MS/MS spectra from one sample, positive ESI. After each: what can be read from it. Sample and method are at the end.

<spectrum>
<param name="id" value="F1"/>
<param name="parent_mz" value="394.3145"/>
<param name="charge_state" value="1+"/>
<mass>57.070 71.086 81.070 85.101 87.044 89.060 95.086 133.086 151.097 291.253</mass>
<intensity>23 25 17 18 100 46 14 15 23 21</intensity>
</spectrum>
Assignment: Best ion formula, uncertain: C20H44NO6+. RT 5.5 min.
Chance of each structure for C20H40O6 [M+NH4]+: methyl 3-[2-[2-(2-decoxyethoxy)ethoxy]ethoxy]propanoate, CCCCCCCCCCOCCOCCOCCOCCC(=O)OC (27%); 4-[2-[2-(2-decoxyethoxy)ethoxy]ethoxy]butanoic acid, CCCCCCCCCCOCCOCCOCCOCCCC(=O)O (3%); other (70%)
Assigned peaks: 57.070: C4H9+; 71.086: C5H11+; 81.070: C6H9+; 85.101: C6H13+; 87.044: C4H7O2+; 89.060: C4H9O2+; 95.086: C7H11+; 151.097: C6H15O4+; 291.253: C16H35O4+

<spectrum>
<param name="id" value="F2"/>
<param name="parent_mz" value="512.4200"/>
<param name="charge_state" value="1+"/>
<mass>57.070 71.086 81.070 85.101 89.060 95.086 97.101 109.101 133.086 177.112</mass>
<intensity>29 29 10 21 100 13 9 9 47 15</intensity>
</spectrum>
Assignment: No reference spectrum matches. Formula: undetermined. Small ions: 109.101 C8H13+, 97.101 C7H13+, 95.086 C7H11+, 89.060 C4H9O2+, 85.101 C6H13+, 81.070 C6H9+, 71.086 C5H11+, 57.070 C4H9+. RT 5.5 min.

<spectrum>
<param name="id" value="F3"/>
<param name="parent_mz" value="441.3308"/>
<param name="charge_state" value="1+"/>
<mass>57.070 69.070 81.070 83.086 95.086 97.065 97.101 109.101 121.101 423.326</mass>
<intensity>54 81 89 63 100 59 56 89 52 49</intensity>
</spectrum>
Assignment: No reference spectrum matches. Formula candidates: C24H45N2O5+ (score 0.18, explains 95%). Small ions: 109.101 C8H13+, 97.101 C7H13+, 97.065 C6H9O+, 95.086 C7H11+, 83.086 C6H11+, 81.070 C6H9+, 69.070 C5H9+, 57.070 C4H9+. RT 5.5 min.

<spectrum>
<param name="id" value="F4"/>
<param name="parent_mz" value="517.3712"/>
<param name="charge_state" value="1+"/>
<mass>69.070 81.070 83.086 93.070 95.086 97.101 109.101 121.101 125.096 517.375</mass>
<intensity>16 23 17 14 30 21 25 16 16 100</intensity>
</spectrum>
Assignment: Best ion formula, uncertain: C28H53O8+. A better scan would help confirm this. RT 5.5 min.
Assigned peaks: 69.070: C5H9+; 81.070: C6H9+; 83.086: C6H11+; 93.070: C7H9+; 95.086: C7H11+; 97.101: C7H13+; 109.101: C8H13+; 517.375: C28H53O8+ precursor

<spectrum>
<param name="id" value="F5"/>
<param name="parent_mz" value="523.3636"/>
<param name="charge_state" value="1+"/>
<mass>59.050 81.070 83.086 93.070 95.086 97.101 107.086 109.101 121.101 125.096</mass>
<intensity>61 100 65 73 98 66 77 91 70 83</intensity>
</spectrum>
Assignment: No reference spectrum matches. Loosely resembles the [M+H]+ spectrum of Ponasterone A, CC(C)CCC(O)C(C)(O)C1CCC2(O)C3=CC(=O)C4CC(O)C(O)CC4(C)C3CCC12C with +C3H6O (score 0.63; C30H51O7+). Formula candidates: C30H51O7+ (score 0.84, explains 100%). Assuming C30H51O7+: assigned ions: 109.101 C8H13+, 107.086 C8H11+, 97.101 C7H13+, 95.086 C7H11+, 93.070 C7H9+, 83.086 C6H11+, 81.070 C6H9+, 59.050 C3H7O+. RT 5.5 min.

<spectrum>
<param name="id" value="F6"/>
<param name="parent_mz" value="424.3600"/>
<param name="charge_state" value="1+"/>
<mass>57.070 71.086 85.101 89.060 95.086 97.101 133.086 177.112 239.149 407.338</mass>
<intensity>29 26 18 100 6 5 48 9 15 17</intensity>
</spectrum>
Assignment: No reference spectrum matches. Formula: undetermined. Small ions: 97.101 C7H13+, 95.086 C7H11+, 89.060 C4H9O2+, 85.101 C6H13+, 71.086 C5H11+, 57.070 C4H9+. RT 5.5 min.

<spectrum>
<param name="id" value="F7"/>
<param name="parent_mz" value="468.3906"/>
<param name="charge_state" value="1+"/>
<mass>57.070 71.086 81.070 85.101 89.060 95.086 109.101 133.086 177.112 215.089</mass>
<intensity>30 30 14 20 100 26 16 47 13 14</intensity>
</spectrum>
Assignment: Ion C24H54NO7+, likely [M+NH4]+ of C24H50O7; structure open. RT 5.5 min.
Chance of each structure for C24H50O7 [M+NH4]+: Hexaethylene glycol monododecyl ether, CCCCCCCCCCCCOCCOCCOCCOCCOCCOCCO (49%); other (51%)
Assigned peaks: 57.070: C4H9+; 71.086: C5H11+; 81.070: C6H9+; 85.101: C6H13+; 95.086: C7H11+; 109.101: C8H13+

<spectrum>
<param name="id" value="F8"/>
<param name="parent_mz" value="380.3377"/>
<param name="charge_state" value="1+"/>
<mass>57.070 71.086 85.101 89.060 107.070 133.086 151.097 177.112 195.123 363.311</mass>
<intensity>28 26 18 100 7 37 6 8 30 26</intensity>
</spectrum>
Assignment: [M+NH4]+ of C20H42O5; probably 3,6,9,12-Tetraoxatetracosan-1-ol, CCCCCCCCCCCCOCCOCCOCCOCCO or a near isomer. RT 5.5 min.
Chance of each structure for C20H42O5 [M+NH4]+: 3,6,9,12-Tetraoxatetracosan-1-ol, CCCCCCCCCCCCOCCOCCOCCOCCO (79%); 2-[2-[2-[2-(5-methylundecoxy)ethoxy]ethoxy]ethoxy]ethanol, CCCCCCC(C)CCCCOCCOCCOCCOCCO (5%); other (16%)
Assigned peaks: 57.070: C4H9+; 71.086: C5H11+; 85.101: C6H13+; 107.070: C4H11O3+; 151.097: C6H15O4+; 195.123: C8H19O5+; 363.311: C20H43O5+ loss of NH3

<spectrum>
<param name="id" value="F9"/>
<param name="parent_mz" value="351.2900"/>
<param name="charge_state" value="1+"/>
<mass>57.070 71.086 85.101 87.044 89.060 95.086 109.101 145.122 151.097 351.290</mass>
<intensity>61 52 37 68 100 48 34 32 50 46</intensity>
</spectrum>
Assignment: Best ion formula, uncertain: C22H39O3+. A better scan would help confirm this. RT 5.5 min.
Assigned peaks: 57.070: C4H9+; 71.086: C5H11+; 85.101: C6H13+; 87.044: C4H7O2+; 95.086: C7H11+; 109.101: C8H13+; 145.122: C8H17O2+; 351.290: C22H39O3+ precursor

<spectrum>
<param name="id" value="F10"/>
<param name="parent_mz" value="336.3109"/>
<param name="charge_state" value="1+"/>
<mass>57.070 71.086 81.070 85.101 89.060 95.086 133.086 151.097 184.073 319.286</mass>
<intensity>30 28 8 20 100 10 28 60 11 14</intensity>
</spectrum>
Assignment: [M+NH4]+ of C18H38O4; probably Triethylene Glycol Monododecyl Ether, CCCCCCCCCCCCOCCOCCOCCO or a near isomer. RT 5.5 min.
Chance of each structure for C18H38O4 [M+NH4]+: Triethylene Glycol Monododecyl Ether, CCCCCCCCCCCCOCCOCCOCCO (78%); 2-[2-[2-(10-methylundecoxy)ethoxy]ethoxy]ethanol, CC(C)CCCCCCCCCOCCOCCOCCO (3%); other (19%)
Assigned peaks: 57.070: C4H9+; 71.086: C5H11+; 81.070: C6H9+; 85.101: C6H13+; 95.086: C7H11+; 151.097: C6H15O4+; 319.286: C18H39O4+ loss of NH3

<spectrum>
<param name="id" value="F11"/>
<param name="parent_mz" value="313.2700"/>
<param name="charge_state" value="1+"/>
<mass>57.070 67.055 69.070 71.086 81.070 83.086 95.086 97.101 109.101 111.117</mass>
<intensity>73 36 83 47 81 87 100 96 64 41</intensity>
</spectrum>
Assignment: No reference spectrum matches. Formula: undetermined. Small ions: 111.117 C8H15+, 109.101 C8H13+, 97.101 C7H13+, 95.086 C7H11+, 83.086 C6H11+, 81.070 C6H9+, 71.086 C5H11+, 69.070 C5H9+, 67.055 C5H7+, 57.070 C4H9+. RT 5.5 min.

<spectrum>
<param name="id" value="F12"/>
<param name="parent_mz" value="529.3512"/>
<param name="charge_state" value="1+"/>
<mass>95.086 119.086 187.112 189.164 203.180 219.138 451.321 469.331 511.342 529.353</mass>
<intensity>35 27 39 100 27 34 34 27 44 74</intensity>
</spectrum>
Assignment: Ion C30H50NaO6+, likely [M+Na]+ of C30H50O6; structure open. A better scan would help confirm this. RT 5.6 min.
Assigned peaks: 95.086: C7H11+; 119.086: C9H11+; 187.112: C13H15O+; 189.164: C14H21+; 203.180: C15H23+; 219.138: C14H19O2+; 451.321: C30H43O3+ loss of H7NaO3; 511.342: C30H48NaO5+ loss of H2O; 529.353: C30H50NaO6+ precursor

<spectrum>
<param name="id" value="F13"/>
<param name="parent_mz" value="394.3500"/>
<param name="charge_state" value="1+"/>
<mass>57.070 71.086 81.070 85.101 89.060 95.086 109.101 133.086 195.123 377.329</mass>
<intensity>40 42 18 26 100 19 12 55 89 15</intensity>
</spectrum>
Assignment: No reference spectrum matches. Formula: undetermined. Small ions: 109.101 C8H13+, 95.086 C7H11+, 89.060 C4H9O2+, 85.101 C6H13+, 81.070 C6H9+, 71.086 C5H11+, 57.070 C4H9+. RT 5.6 min.

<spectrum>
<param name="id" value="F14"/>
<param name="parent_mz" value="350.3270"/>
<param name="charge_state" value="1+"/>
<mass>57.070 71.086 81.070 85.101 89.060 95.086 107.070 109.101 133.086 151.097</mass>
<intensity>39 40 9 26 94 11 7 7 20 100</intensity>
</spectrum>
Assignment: Tentatively 2-[2-(2-tridecoxyethoxy)ethoxy]ethanol, CCCCCCCCCCCCCOCCOCCOCCO or a related isomer (C19H40O4, [M+NH4]+). Likely class: Organooxygen compounds. RT 5.6 min.
Chance of each structure for C19H40O4 [M+NH4]+: 2-[2-(2-tridecoxyethoxy)ethoxy]ethanol, CCCCCCCCCCCCCOCCOCCOCCO (56%); 2-[2-[2-(11-methyldodecoxy)ethoxy]ethoxy]ethanol, CC(C)CCCCCCCCCCOCCOCCOCCO (7%); other (37%)
Assigned peaks: 57.070: C4H9+; 71.086: C5H11+; 81.070: C6H9+; 85.101: C6H13+; 95.086: C7H11+; 107.070: C4H11O3+; 109.101: C8H13+; 151.097: C6H15O4+

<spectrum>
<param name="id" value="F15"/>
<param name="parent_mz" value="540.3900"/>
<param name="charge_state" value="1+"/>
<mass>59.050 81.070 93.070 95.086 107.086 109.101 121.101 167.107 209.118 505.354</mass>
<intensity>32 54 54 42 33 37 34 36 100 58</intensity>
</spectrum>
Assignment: Best ion formula, uncertain: C30H54NO7+. RT 5.6 min.
Assigned peaks: 59.050: C3H7O+; 81.070: C6H9+; 93.070: C7H9+; 95.086: C7H11+; 107.086: C8H11+; 109.101: C8H13+; 167.107: C10H15O2+; 209.118: C12H17O3+; 505.354: C30H49O6+ loss of H2O + NH3

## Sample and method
Organism or sample type: Homo sapiens
MS platform: Q Exactive
Extract: ethanol-water (9:1)
Clinical group: healthy
Material: oral cavity
Method: C18 positive ESI, Q Exactive
Study: Amerindians UrbanizationGradient
Keywords: feces, urine, skin, urban
